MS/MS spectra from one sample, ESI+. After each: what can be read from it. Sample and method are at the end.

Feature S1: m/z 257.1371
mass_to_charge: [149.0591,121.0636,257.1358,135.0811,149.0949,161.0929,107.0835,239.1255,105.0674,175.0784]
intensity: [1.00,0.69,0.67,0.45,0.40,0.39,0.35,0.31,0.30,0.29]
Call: Mass differences fit H2O to 239.1255. Elutes at 1.0 min.

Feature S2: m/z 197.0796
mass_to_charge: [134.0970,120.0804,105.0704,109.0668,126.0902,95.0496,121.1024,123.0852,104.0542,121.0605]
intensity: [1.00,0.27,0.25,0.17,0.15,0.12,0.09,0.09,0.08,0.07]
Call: Small ions: 120.0804 C8H10N+, 105.0704 C8H9+, 95.0496 C6H7O+. Elutes at 1.2 min.

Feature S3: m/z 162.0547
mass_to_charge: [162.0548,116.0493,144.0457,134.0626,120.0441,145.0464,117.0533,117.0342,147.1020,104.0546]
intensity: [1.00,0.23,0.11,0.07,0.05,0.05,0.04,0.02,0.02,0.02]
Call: Ion C9H8NO2+, likely [M+H]+ of C9H7NO2; structure open. A better scan would help confirm this. Elutes at 1.2 min.
Annotated peaks: 162.0548 = C9H8NO2+ (precursor) | 120.0441 = C7H6NO+ | 117.0342 = C8H5O+ | 116.0493 = C8H6N+
Chance of each structure for C9H7NO2 [M+H]+: 2,8-Quinolinediol, O=c1ccc2cccc(O)c2[nH]1 (0.26) | 3-hydroxy-1H-quinolin-2-one, O=c1[nH]c2ccccc2cc1O (0.07) | 2,4-Quinolinediol, Oc1cc(O)c2ccccc2n1 (0.04) | other (0.63)

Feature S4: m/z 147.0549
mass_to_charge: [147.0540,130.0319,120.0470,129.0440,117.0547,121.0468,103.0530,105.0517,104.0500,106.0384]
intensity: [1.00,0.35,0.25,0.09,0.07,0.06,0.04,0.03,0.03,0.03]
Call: The ion is C8H7N2O+. A better scan would help confirm this. Elutes at 1.4 min.

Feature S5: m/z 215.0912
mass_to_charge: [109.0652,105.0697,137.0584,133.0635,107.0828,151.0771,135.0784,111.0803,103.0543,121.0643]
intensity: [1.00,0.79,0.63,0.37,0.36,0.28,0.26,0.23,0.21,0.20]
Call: Tentative composition C10H15O5+. Elutes at 1.4 min.

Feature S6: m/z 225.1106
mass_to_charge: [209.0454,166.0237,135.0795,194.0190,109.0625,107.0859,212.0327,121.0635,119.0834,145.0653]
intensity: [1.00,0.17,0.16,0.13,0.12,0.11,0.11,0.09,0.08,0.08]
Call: Small ions: 107.0859 C8H11+. Elutes at 1.6 min.

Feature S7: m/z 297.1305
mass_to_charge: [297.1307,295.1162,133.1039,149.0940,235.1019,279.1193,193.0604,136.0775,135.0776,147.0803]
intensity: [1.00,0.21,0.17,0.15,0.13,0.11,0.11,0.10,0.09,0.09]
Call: Mass differences fit H2O to 279.1193, C6H10O5 to 135.0776. Elutes at 1.6 min.

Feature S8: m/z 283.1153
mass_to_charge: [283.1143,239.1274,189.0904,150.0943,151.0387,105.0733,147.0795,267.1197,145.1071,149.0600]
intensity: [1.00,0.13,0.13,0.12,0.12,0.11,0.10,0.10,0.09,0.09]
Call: Tentative composition C12H20NaO6+. A better scan would help confirm this. Elutes at 1.7 min.

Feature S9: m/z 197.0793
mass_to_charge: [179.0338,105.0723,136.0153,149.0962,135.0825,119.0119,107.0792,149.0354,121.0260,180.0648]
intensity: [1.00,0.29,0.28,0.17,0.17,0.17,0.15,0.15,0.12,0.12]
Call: Tentative composition C10H13O4+. A better scan would help confirm this. Much of the strong signal is not assigned to this ion. Elutes at 1.7 min.

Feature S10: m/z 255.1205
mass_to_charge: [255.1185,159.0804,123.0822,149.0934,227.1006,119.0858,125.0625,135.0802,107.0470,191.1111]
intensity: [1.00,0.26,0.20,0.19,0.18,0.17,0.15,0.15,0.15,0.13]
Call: Tentative composition C11H20NaO5+. Elutes at 1.8 min.

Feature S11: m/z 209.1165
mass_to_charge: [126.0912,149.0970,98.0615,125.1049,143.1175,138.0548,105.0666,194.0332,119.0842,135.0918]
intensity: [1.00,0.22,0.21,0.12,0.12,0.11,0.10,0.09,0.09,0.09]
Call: Tentative composition C12H17O3+. Much of the strong signal is not assigned to this ion. Elutes at 2.1 min.

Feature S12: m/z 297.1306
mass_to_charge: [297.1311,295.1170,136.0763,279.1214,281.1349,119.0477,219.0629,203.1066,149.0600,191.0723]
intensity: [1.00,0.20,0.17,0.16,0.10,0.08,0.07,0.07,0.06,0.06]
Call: Mass differences fit H2O to 279.1214. Elutes at 2.2 min.

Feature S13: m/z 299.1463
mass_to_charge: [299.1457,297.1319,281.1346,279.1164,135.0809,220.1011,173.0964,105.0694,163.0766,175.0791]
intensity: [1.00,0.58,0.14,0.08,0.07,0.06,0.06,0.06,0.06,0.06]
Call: Tentative composition C13H24NaO6+. A better scan would help confirm this. Elutes at 2.2 min.

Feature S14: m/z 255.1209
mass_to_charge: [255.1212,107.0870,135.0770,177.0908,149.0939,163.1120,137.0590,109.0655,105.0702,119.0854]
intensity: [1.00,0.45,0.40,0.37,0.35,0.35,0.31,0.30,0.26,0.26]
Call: Small ions: 119.0854 C9H11+, 105.0702 C8H9+. Elutes at 2.3 min.

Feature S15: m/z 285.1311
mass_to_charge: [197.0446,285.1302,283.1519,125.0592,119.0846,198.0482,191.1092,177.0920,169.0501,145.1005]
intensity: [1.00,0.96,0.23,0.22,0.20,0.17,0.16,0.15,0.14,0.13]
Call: Unassigned. Elutes at 2.4 min.

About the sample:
Organism: Atta texana
Instrument: maXis
Material: fungus garden
Method: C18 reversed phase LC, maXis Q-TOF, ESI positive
Extract: dichloromethane-methanol (2:1)
Setting: fungus garden layer D
Study: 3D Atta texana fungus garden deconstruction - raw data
Keywords: Atta texana, Fungus-growing Atta texana
